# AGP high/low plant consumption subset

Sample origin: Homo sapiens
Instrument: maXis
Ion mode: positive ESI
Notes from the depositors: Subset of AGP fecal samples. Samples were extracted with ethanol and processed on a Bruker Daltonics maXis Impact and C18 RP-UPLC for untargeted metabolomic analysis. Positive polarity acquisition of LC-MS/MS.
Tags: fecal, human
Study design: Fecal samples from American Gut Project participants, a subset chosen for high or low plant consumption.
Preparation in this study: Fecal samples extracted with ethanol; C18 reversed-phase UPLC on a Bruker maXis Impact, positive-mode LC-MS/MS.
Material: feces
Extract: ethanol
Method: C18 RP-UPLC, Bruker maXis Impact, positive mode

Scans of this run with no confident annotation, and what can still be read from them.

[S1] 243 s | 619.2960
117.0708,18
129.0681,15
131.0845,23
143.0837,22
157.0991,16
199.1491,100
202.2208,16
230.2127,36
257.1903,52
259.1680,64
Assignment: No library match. Formula: undetermined. Fragments with one fitting formula: 131.0845 C10H11+.

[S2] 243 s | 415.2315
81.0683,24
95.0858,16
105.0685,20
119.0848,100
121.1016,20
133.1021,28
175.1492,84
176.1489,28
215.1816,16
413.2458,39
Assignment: The ion is C21H35O8+. A better scan would help confirm this.

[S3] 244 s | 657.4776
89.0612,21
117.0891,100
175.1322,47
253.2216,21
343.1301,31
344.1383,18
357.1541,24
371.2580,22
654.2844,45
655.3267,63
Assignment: Best ion formula, uncertain: C33H69O12+. A better scan would help confirm this. Much of the strong signal is not assigned to this ion.

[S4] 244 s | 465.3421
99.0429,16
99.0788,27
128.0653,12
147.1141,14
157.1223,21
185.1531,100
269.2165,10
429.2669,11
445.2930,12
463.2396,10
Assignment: Best ion formula, uncertain: C24H49O8+.
Annotated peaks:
  99.0429 = C5H7O2+
  157.1223 = C9H17O2+
  185.1531 = C11H21O2+

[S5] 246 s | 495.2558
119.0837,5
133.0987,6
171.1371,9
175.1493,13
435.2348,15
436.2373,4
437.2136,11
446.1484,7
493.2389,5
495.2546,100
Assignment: Best ion formula, uncertain: C24H40NaO9+.
Annotated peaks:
  171.1371 = C10H19O2+
  495.2546 = C24H40NaO9+ (precursor)

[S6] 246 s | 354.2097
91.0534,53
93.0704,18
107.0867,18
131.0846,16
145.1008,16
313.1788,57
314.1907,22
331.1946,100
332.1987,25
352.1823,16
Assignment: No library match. Formula: undetermined. Fragments with one fitting formula: 145.1008 C11H13+, 131.0846 C10H11+, 91.0534 C7H7+. Possible markers: 91.0534 (benzyl or tropylium).

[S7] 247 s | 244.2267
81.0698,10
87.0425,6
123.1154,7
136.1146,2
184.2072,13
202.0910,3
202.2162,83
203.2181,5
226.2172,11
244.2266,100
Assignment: Ion C14H30NO2+, likely [M+H]+ of C14H29NO2; structure open. A better scan would help confirm this.
Annotated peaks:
  81.0698 = C6H9+
  123.1154 = C9H15+
  202.2162 = C12H28NO+ (loss of C2H2O)
  244.2266 = C14H30NO2+ (precursor)

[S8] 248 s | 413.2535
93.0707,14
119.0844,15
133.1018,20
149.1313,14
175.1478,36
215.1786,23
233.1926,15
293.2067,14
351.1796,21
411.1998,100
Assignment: Best ion formula, uncertain: C22H37O7+. A better scan would help confirm this.

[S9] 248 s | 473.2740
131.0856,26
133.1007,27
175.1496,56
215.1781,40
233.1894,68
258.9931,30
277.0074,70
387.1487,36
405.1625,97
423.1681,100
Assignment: Best ion formula, uncertain: C24H41O9+. Another ion of the same compound would help confirm this. Much of the strong signal is not assigned to this ion.

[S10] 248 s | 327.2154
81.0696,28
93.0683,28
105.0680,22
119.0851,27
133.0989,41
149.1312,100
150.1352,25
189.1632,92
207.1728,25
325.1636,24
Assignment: Best ion formula, uncertain: C18H31O5+. A better scan would help confirm this.
Candidates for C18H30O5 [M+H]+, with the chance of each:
  CC(=O)OCC12C(CO)CCCC1C(C)(C)CCC2OC(C)=O 0.09
  COC(=O)CCOC(C)C1CCC2C(OC(C)=O)CCCC12C 0.04
  CC(=CC(=O)O)C=C(C)CC(C)CCCCC(O)C(C=O)CO 0.03
  other 0.84
Annotated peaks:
  81.0696 = C6H9+
  119.0851 = C9H11+
  149.1312 = C11H17+
  189.1632 = C14H21+
  207.1728 = C14H23O+

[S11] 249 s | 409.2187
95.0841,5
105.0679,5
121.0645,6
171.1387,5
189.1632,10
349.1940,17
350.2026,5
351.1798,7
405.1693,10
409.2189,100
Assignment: Best ion formula, uncertain: C20H34NaO7+. A better scan would help confirm this.

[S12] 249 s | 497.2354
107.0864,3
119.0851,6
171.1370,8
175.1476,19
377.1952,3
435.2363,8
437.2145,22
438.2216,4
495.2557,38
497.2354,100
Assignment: Best ion formula, uncertain: C23H38NaO10+.
Annotated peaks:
  119.0851 = C9H11+
  171.1370 = C10H19O2+
  175.1476 = C13H19+
  377.1952 = C21H29O6+
  437.2145 = C23H33O8+ (loss of H5NaO2)
  497.2354 = C23H38NaO10+ (precursor)

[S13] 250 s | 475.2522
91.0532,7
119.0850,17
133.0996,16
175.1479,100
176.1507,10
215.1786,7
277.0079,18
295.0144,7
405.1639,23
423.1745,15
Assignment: Best ion formula, uncertain: C22H36N4NaO6+. The call may need more than this one scan.
Candidates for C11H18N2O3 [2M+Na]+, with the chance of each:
  pentobarbital, CCCC(C)C1(CC)C(=O)NC(=O)NC1=O 0.30
  CCC(C)C1NC(=O)C2C(O)CCN2C1=O 0.04
  CC(C)CC1NC(=O)C2C(O)CCN2C1=O 0.03
  cyclo(L-Leu-L-4-Hyp), CC(C)CC1NC(=O)C2CC(O)CN2C1=O 0.03
  other 0.60
Annotated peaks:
  91.0532 = C7H7+
  119.0850 = C9H11+
  133.0996 = C10H13+
  175.1479 = C13H19+
  215.1786 = C16H23+

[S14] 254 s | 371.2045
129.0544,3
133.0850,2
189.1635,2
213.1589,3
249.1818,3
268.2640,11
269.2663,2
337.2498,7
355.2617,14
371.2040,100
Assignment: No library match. Formula: undetermined. Fragments with one fitting formula: 133.0850 C6H13O3+, 129.0544 C6H9O3+. Possible markers: 133.0850 (polyethylene glycol unit).

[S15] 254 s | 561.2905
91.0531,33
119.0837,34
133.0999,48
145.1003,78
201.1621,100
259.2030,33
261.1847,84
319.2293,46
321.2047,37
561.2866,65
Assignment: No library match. Formula: undetermined. Fragments with one fitting formula: 145.1003 C11H13+.
